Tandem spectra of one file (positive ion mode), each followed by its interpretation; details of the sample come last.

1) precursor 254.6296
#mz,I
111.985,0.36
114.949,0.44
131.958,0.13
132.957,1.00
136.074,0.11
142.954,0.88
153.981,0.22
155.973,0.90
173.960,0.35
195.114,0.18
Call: Likely inorganic or metal-containing ion. (p = 0.80). Retention 1.3 min.

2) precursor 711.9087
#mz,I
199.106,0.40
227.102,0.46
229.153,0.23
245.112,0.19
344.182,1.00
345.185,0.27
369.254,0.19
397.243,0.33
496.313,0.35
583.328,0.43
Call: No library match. No formula scored well. Retention 4.0 min.

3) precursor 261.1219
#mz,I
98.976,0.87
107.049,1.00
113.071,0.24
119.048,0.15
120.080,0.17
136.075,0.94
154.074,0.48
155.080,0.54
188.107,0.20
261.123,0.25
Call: Fragment formulas: 155.080 C7H11N2O2+, 136.075 C8H10NO+, 113.071 C5H9N2O+, 107.049 C7H7O+. Likely cyclo(tyrosyl-prolyl), O=C1NC(Cc2ccc(O)cc2)C(=O)N2CCCC12 or a close isomer (C14H16N2O3, [M+H]+). Class: Carboxylic acids and derivatives. (p = 0.84). Retention 2.2 min.
Chance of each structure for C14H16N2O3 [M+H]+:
  0.84 cyclo(tyrosyl-prolyl), O=C1NC(Cc2ccc(O)cc2)C(=O)N2CCCC12
  0.05 O=C1NC2CCCN(C2=O)C1Cc1ccc(O)cc1
  0.11 other

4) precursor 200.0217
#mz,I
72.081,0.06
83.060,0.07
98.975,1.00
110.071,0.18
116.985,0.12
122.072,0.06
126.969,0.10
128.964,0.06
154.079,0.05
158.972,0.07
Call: Likely inorganic or metal-containing ion. This scan alone may not settle the call. (p = 0.78). Retention 0.9 min.

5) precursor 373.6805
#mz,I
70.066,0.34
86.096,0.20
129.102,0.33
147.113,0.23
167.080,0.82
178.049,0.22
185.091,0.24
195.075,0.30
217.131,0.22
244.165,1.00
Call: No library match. No formula scored well. Low-mass fragments fit 86.096 C5H12N+, 70.066 C4H8N+. Often a marker: 86.096 (leucine or isoleucine immonium), 70.066 (proline immonium); isomers are possible. Retention 2.6 min.

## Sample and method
MS platform: impact
Preparation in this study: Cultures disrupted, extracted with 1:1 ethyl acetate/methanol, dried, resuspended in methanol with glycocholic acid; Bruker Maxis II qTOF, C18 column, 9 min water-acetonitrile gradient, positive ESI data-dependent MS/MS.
Time: 72 h
Run type: medium control
Medium: LB
Setting: static 24-well plate, 37 C
Project: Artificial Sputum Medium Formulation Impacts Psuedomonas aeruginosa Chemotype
Keywords: artificial sputum medium, ASM, Biofilm
